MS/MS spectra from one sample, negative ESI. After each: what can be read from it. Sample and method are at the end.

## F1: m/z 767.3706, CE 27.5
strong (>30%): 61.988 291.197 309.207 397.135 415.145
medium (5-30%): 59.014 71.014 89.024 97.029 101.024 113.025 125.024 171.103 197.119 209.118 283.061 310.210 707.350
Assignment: Best ion formula, uncertain: C35H59O18-. Confidence 0.56.
Annotated peaks: 59.014 = C2H3O2-; 71.014 = C3H3O2-; 89.024 = C3H5O3-; 97.029 = C5H5O2-; 101.024 = C4H5O3-; 113.025 = C5H5O3-; 125.024 = C6H5O3-; 171.103 = C9H15O3-; 197.119 = C11H17O3-; 209.118 = C12H17O3-; 283.061 = C16H11O5-; 291.197 = C18H27O3-; 309.207 = C18H29O4-; 397.135 = C15H25O12-; 415.145 = C15H27O13-; 707.350 = C33H55O16- loss of C2H4O2

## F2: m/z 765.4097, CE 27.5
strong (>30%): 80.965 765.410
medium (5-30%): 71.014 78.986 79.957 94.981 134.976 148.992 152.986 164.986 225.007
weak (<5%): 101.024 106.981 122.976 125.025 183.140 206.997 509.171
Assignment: Best ion formula, uncertain: C37H65O14S-. Confidence 0.50.
Annotated peaks: 71.014 = C3H3O2-; 78.986 = CH3O2S-; 80.965 = HO3S-; 94.981 = CH3O3S-; 106.981 = C2H3O3S-; 122.976 = C2H3O4S-; 125.025 = C6H5O3-; 134.976 = C3H3O4S-; 148.992 = C4H5O4S-; 152.986 = C3H5O5S-; 164.986 = C4H5O5S-; 183.140 = C11H19O2-; 206.997 = C6H7O6S-; 225.007 = C6H9O7S-; 765.410 = C37H65O14S- precursor

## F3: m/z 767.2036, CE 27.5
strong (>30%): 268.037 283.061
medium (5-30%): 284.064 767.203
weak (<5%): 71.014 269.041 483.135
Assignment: Ion C34H39O20-, likely [M-H]- of C34H40O20; structure open. Confidence 0.86.
Annotated peaks: 268.037 = C15H8O5-•; 283.061 = C16H11O5-; 767.203 = C34H39O20- precursor
Structure candidates for C34H40O20 [M-H]-, most likely first: Acacetin 7-O-, COc1ccc(-c2cc(=O)c3c(O)cc(OC4OC(COC5OC(C)C(O)C(O)C5O)C(O)C(O)C4OC4OC(C(=O)O)C(O)C(O)C4O)cc3o2)cc1: 20%; not listed: 80%

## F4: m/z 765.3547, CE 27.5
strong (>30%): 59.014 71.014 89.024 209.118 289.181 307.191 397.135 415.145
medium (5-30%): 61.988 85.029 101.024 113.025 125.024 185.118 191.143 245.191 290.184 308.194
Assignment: Best ion formula, uncertain: C35H57O18-. Confidence 0.63.
Annotated peaks: 59.014 = C2H3O2-; 71.014 = C3H3O2-; 85.029 = C4H5O2-; 89.024 = C3H5O3-; 101.024 = C4H5O3-; 113.025 = C5H5O3-; 125.024 = C6H5O3-; 185.118 = C10H17O3-; 209.118 = C12H17O3-; 245.191 = C17H25O-; 289.181 = C18H25O3-; 307.191 = C18H27O4-; 397.135 = C15H25O12-; 415.145 = C15H27O13-

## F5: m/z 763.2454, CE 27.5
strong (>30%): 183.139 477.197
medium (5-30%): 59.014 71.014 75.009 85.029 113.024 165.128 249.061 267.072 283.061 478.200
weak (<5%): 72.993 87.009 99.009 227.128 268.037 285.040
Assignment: Low-mass fragments fit 165.128 C11H17O-, 113.024 C5H5O3-, 85.029 C4H5O2-, 75.009 C2H3O3-, 71.014 C3H3O2-, 59.014 C2H3O2-. No confident formula. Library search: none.

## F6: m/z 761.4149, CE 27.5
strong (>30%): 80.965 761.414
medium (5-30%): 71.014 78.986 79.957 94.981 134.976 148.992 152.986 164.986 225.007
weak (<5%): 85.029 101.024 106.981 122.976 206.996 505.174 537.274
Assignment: A weak lead: SQDG 29:3;O, C38H66O13S, [M-H]-. Confidence 0.56.
Annotated peaks: 71.014 = C3H3O2-; 78.986 = CH3O2S-; 80.965 = HO3S-; 94.981 = CH3O3S-; 122.976 = C2H3O4S-; 134.976 = C3H3O4S-; 148.992 = C4H5O4S-; 152.986 = C3H5O5S-; 164.986 = C4H5O5S-; 225.007 = C6H9O7S-; 505.174 = C22H33O11S-; 761.414 = C38H65O13S- precursor

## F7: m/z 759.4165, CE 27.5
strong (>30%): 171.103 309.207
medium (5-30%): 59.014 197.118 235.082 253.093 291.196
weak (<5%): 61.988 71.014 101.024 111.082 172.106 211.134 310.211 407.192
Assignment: Best ion formula, uncertain: C38H63O15-. Confidence 0.51.
Annotated peaks: 59.014 = C2H3O2-; 171.103 = C9H15O3-; 197.118 = C11H17O3-; 235.082 = C9H15O7-; 253.093 = C9H17O8-; 291.196 = C18H27O3-; 309.207 = C18H29O4-; 407.192 = C18H31O10-

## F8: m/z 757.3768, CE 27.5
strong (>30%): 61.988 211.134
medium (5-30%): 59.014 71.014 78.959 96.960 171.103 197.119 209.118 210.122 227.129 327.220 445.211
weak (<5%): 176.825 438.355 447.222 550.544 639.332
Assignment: Best ion formula, uncertain: C35H62ClO15-.

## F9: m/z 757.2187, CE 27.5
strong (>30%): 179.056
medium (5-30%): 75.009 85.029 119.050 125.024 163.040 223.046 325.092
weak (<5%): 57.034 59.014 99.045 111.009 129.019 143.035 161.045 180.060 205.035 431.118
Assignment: Best ion formula, uncertain: C33H41O20-. Confidence 0.59.
Annotated peaks: 57.034 = C3H5O-; 75.009 = C2H3O3-; 85.029 = C4H5O2-; 119.050 = C8H7O-; 125.024 = C6H5O3-; 129.019 = C5H5O4-; 161.045 = C6H9O5-; 163.040 = C9H7O3-; 179.056 = C6H11O6-; 205.035 = C7H9O7-; 223.046 = C7H11O8-

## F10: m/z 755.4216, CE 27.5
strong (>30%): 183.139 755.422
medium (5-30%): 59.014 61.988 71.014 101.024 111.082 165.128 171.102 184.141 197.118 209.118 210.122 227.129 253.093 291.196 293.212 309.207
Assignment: Best ion formula, uncertain: C39H63O14-. Confidence 0.66.
Annotated peaks: 59.014 = C2H3O2-; 71.014 = C3H3O2-; 101.024 = C4H5O3-; 111.082 = C7H11O-; 165.128 = C11H17O-; 171.102 = C9H15O3-; 183.139 = C11H19O2-; 197.118 = C11H17O3-; 209.118 = C12H17O3-; 227.129 = C12H19O4-; 253.093 = C9H17O8-; 291.196 = C18H27O3-; 293.212 = C18H29O3-; 309.207 = C18H29O4-; 755.422 = C39H63O14- precursor

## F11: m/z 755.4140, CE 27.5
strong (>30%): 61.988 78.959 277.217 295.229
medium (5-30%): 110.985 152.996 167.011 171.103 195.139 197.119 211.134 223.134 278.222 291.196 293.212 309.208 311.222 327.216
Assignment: No confident formula. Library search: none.

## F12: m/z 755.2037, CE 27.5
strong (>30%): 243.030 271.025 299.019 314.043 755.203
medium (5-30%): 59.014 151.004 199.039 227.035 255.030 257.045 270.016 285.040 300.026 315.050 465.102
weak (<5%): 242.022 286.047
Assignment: [M-H]- of C33H40O20; a weak lead is COc1cc(-c2oc3cc(O)cc(O)c3c(=O)c2OC2OC(COC3OC(C)C(O)C(O)C3O)C(O)C(O)C2OC2OCC(O)(CO)C2O)ccc1O or something close to it. Likely class: Flavonoids. Confidence 0.53.
Annotated peaks: 59.014 = C2H3O2-; 227.035 = C13H7O4-; 243.030 = C13H7O5-; 257.045 = C14H9O5-; 285.040 = C15H9O6-; 314.043 = C16H10O7-•; 755.203 = C33H39O20- precursor
Structure candidates for C33H40O20 [M-H]-, most likely first: COc1cc(-c2oc3cc(O)cc(O)c3c(=O)c2OC2OC(COC3OC(C)C(O)C(O)C3O)C(O)C(O)C2OC2OCC(O)(CO)C2O)ccc1O: 29%; COc1cc(-c2oc3cc(O)cc(O)c3c(=O)c2OC2OC(COC3OCC(O)C(O)C3O)C(O)C(O)C2OC2OC(C)C(O)C(O)C2O)ccc1O: 11%; COc1cc(-c2oc3cc(O)cc(O)c3c(=O)c2OC2OC(COC3OC(C)C(O)C(O)C3O)C(O)C(O)C2OC2OCC(O)C(O)C2O)ccc1O: 6%; not listed: 54%

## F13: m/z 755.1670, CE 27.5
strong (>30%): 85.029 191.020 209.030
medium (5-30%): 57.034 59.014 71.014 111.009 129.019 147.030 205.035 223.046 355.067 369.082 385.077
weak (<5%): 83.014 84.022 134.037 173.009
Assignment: Low-mass fragments fit 111.009 C5H3O3-, 85.029 C4H5O2-, 71.014 C3H3O2-, 59.014 C2H3O2-, 57.034 C3H5O-. No confident formula. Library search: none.

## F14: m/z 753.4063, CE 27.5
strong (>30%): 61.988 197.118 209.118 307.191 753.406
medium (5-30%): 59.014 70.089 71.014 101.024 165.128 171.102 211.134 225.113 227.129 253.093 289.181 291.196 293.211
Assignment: Low-mass fragments fit 101.024 C4H5O3-, 71.014 C3H3O2-, 59.014 C2H3O2-. No confident formula. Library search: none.

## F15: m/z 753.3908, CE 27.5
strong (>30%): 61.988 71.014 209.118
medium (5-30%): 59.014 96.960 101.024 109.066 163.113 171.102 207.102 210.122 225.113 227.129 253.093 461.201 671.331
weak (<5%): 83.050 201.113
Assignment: Low-mass fragments fit 109.066 C7H9O-, 101.024 C4H5O3-, 71.014 C3H3O2-, 59.014 C2H3O2-. No confident formula. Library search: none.

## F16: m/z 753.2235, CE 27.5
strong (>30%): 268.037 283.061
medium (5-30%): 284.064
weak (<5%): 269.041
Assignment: Ion C34H41O19-, likely [M-H]- of C34H42O19; structure open. Confidence 0.82.
Annotated peaks: 268.037 = C15H8O5-•; 283.061 = C16H11O5-
Structure candidates for C34H42O19 [M-H]-, most likely first: acacetin 7-O-[2'''-O-rhamnosyl]-2''-O-glucosylglucoside, COc1ccc(-c2cc(=O)c3c(O)cc(OC4OC(CO)C(O)C(O)C4OC4OC(CO)C(O)C(O)C4OC4OC(C)C(O)C(O)C4O)cc3o2)cc1: 27%; COc1ccc(-c2cc(=O)c3c(O)cc(OC4OC(COC5OC(C)C(O)C(O)C5O)C(O)C(O)C4OC4OC(CO)C(O)C(O)C4O)cc3o2)cc1: 12%; not listed: 61%

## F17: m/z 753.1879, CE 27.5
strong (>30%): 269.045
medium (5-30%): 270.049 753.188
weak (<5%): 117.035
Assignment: [M-H]- of C33H38O20; a weak lead is CC1OC(OCC2OC(Oc3cc(O)c4c(=O)cc(-c5ccc(O)cc5)oc4c3)C(OC3OC(C(=O)O)C(O)C(O)C3O)C(O)C2O)C(O)C(O)C1O or something close to it. Likely class: Flavonoids. Confidence 0.53.
Annotated peaks: 269.045 = C15H9O5-; 753.188 = C33H37O20- precursor
Structure candidates for C33H38O20 [M-H]-, most likely first: CC1OC(OCC2OC(Oc3cc(O)c4c(=O)cc(-c5ccc(O)cc5)oc4c3)C(OC3OC(C(=O)O)C(O)C(O)C3O)C(O)C2O)C(O)C(O)C1O: 18%; not listed: 82%

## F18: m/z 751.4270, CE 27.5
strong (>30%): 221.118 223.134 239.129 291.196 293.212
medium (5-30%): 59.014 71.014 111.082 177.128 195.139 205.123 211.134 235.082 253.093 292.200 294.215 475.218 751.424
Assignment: Low-mass fragments fit 111.082 C7H11O-, 71.014 C3H3O2-, 59.014 C2H3O2-. No confident formula. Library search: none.

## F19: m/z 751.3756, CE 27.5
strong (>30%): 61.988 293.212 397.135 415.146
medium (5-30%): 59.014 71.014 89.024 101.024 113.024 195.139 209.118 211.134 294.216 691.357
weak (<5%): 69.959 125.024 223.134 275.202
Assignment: Low-mass fragments fit 113.024 C5H5O3-, 101.024 C4H5O3-, 89.024 C3H5O3-, 71.014 C3H3O2-, 59.014 C2H3O2-. Formula candidates: C48H51N2O6- 0.39. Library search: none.

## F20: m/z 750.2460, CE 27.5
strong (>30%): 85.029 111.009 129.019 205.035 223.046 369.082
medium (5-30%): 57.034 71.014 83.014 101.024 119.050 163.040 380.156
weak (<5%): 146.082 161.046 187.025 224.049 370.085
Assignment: Formula candidates: C31H44NO20- 0.85; C24H49NO23P- 0.11. If C31H44NO20-: main product ions: 380.156 C15H26NO10-, 369.082 C16H17O10-, 223.046 C7H11O8-, 205.035 C7H9O7-, 163.040 C9H7O3-, 129.019 C5H5O4-, 119.050 C8H7O-, 111.009 C5H3O3-, 101.024 C4H5O3-, 85.029 C4H5O2-, 83.014 C4H3O2-, 71.014 C3H3O2-, 57.034 C3H5O-. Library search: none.

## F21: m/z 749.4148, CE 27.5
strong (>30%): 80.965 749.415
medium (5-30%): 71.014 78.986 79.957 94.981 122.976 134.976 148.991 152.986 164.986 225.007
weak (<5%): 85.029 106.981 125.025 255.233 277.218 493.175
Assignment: A weak lead: SQDG 28:2;O, C37H66O13S, [M-H]-. Confidence 0.54.
Annotated peaks: 71.014 = C3H3O2-; 78.986 = CH3O2S-; 80.965 = HO3S-; 85.029 = C4H5O2-; 94.981 = CH3O3S-; 106.981 = C2H3O3S-; 122.976 = C2H3O4S-; 125.025 = C6H5O3-; 134.976 = C3H3O4S-; 148.991 = C4H5O4S-; 152.986 = C3H5O5S-; 164.986 = C4H5O5S-; 225.007 = C6H9O7S-; 255.233 = C16H31O2-; 277.218 = C18H29O2-; 749.415 = C37H65O13S- precursor

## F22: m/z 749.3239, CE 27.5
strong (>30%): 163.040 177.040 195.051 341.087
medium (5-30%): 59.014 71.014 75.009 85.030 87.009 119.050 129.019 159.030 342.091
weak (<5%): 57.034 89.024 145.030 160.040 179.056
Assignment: Low-mass fragments fit 159.030 C6H7O5-, 129.019 C5H5O4-, 87.009 C3H3O3-, 85.030 C4H5O2-, 75.009 C2H3O3-, 71.014 C3H3O2-, 59.014 C2H3O2-. No confident formula. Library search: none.

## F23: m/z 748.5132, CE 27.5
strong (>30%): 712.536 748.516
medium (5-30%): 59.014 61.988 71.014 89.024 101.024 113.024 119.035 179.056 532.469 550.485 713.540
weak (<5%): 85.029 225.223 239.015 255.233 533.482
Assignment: The ion is C40H75ClNO9-.

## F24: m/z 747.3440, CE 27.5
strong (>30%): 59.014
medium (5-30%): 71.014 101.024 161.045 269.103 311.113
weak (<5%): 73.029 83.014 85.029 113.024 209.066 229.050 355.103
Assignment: Best ion formula, uncertain: C35H55O17-. Confidence 0.79.
Annotated peaks: 59.014 = C2H3O2-; 71.014 = C3H3O2-; 73.029 = C3H5O2-; 85.029 = C4H5O2-; 101.024 = C4H5O3-; 113.024 = C5H5O3-; 161.045 = C6H9O5-; 269.103 = C13H17O6-; 311.113 = C15H19O7-; 355.103 = C16H19O9-

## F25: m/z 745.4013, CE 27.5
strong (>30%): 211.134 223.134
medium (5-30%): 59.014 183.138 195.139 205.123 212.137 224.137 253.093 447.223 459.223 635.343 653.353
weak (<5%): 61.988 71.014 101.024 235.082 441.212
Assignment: Best ion formula, uncertain: C37H61O15-. Confidence 0.59.
Annotated peaks: 59.014 = C2H3O2-; 183.138 = C11H19O2-; 195.139 = C12H19O2-; 205.123 = C13H17O2-; 211.134 = C12H19O3-; 223.134 = C13H19O3-; 235.082 = C9H15O7-; 253.093 = C9H17O8-; 447.223 = C21H35O10-; 459.223 = C22H35O10-; 635.343 = C34H51O11- loss of C3H10O4

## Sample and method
Source given for the study: Robinia pseudoacacia
MS platform: Q Exactive
Study: Reference metabolome of Robinia pseudoacacia, several tissues, redundant spectra removed
